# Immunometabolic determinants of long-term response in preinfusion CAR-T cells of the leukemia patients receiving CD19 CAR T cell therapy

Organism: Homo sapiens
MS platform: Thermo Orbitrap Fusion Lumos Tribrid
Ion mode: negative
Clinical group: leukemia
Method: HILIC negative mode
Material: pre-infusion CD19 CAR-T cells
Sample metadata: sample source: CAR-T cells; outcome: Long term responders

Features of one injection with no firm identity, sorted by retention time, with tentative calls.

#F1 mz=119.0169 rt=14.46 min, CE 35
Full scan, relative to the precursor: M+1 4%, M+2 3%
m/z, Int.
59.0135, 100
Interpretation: Ion C4H7O2S-, likely [M-H]- of C4H8O2S; structure open.
Fragment ions: 59.0135: C2H3O2- loss of C2H4S
Candidates for C4H8O2S [M-H]-, with the chance of each: 3-(Methylthio)propionic acid, CSCCC(=O)O, p=0.16; 2-sulfanylethyl acetate, CC(=O)OCCS, p=0.03; none of these, p=0.81

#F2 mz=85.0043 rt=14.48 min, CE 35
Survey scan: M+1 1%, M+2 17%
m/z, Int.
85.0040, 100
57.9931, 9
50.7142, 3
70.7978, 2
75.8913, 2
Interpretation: Ion C2HN2O2-, likely [M-H]- of C2H2N2O2; structure open. A better scan would help confirm this.
Fragment ions: 57.9931: CNO2- loss of HCN; 85.0040: precursor

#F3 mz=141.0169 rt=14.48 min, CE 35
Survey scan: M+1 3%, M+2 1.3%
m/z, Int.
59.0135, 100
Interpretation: Ion C4H6NaO4-, likely [M+Na-2H]- of C4H8O4; structure open. This ion alone may not settle the call.
Fragment ions: 59.0135: C2H3O2- loss of C2H3NaO2

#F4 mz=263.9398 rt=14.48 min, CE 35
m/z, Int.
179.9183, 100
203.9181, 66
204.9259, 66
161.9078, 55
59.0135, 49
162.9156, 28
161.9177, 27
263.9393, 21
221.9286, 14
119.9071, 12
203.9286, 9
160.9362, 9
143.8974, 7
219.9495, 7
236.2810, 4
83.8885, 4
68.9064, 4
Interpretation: Likely inorganic or metal-containing ion. The spectrum may be mixed.

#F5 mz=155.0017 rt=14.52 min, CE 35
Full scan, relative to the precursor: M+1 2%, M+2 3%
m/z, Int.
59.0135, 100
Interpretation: Tentative composition C3H7O5S-. The call may need more than this one scan.
Fragment ions: 59.0135: C2H3O2- loss of CH4O3S
Candidates for C3H8O5S [M-H]-, with the chance of each: LLQ, O=S(=O)(O)CC(O)CO, p=0.45; 2,2-dihydroxypropane-1-sulfonic acid, CC(O)(O)CS(=O)(=O)O, p=0.03; none of these, p=0.52

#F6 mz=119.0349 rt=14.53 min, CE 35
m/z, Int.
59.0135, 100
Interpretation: Composition C4H7O4-; not identified further. The spectrum may be mixed.
Fragment ions: 59.0135: C2H3O2- loss of C2H4O2

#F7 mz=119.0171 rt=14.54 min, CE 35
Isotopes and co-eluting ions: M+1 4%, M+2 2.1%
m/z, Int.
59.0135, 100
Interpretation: Ion C4H7O2S-, likely [M-H]- of C4H8O2S; structure open.
Fragment ions: 59.0135: C2H3O2- loss of C2H4S
Candidates for C4H8O2S [M-H]-, with the chance of each: 3-(Methylthio)propionic acid, CSCCC(=O)O, p=0.16; 2-sulfanylethyl acetate, CC(=O)OCCS, p=0.03; none of these, p=0.81

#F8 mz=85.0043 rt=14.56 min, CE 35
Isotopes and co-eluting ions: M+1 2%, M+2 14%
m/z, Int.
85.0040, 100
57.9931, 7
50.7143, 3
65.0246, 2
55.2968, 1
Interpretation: Ion C2HN2O2-, likely [M-H]- of C2H2N2O2; structure open. A better scan would help confirm this.
Fragment ions: 57.9931: CNO2- loss of HCN; 85.0040: precursor
Candidates for C2H2N2O2 [M-H]-, with the chance of each: 1-cyano-N-hydroxyformamide, N#CC(=O)NO, p=0.25; none of these, p=0.75

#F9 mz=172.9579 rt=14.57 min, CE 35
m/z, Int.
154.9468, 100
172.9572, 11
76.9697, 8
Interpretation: Likely inorganic or metal-containing ion.

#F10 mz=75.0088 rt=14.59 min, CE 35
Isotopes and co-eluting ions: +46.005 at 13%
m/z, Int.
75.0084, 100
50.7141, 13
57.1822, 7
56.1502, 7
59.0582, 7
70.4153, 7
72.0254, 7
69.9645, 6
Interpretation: Composition C2H3O3-; not identified further.

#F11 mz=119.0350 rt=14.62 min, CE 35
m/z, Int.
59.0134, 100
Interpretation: Composition C4H7O4-; not identified further. The spectrum may be mixed.
Fragment ions: 59.0134: C2H3O2- loss of C2H4O2

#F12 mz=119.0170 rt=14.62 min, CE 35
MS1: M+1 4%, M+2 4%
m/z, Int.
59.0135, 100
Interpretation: Ion C4H7O2S-, likely [M-H]- of C4H8O2S; structure open.
Fragment ions: 59.0135: C2H3O2- loss of C2H4S
Candidates for C4H8O2S [M-H]-, with the chance of each: 3-(Methylthio)propionic acid, CSCCC(=O)O, p=0.16; 2-sulfanylethyl acetate, CC(=O)OCCS, p=0.03; none of these, p=0.81

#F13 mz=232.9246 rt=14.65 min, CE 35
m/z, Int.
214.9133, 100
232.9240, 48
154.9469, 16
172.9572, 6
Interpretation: Likely inorganic or metal-containing ion.

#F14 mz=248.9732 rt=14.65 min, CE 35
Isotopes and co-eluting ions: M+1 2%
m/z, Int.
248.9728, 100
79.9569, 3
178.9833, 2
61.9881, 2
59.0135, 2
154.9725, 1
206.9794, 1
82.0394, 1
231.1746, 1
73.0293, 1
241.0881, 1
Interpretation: Likely inorganic or metal-containing ion. A better scan would help confirm this.

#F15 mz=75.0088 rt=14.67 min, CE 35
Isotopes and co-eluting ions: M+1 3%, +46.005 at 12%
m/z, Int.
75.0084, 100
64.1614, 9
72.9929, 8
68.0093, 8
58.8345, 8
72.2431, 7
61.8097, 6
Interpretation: Composition C2H3O3-; not identified further. A better scan would help confirm this.

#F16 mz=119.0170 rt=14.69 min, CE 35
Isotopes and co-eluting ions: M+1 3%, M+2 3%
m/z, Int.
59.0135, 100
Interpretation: Ion C4H7O2S-, likely [M-H]- of C4H8O2S; structure open.
Fragment ions: 59.0135: C2H3O2- loss of C2H4S
Candidates for C4H8O2S [M-H]-, with the chance of each: 3-(Methylthio)propionic acid, CSCCC(=O)O, p=0.16; 2-sulfanylethyl acetate, CC(=O)OCCS, p=0.03; none of these, p=0.81

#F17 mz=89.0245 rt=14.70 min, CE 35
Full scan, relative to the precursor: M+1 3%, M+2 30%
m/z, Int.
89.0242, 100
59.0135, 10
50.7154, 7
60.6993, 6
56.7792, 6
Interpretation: Composition C3H5O3-; not identified further. A better scan would help confirm this.

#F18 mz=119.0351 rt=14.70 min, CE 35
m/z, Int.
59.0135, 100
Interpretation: Composition C4H7O4-; not identified further. The spectrum may be mixed.
Fragment ions: 59.0135: C2H3O2- loss of C2H4O2

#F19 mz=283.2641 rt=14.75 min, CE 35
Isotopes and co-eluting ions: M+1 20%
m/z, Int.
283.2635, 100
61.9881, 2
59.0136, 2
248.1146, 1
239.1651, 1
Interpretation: Composition C18H35O2-; not identified further.
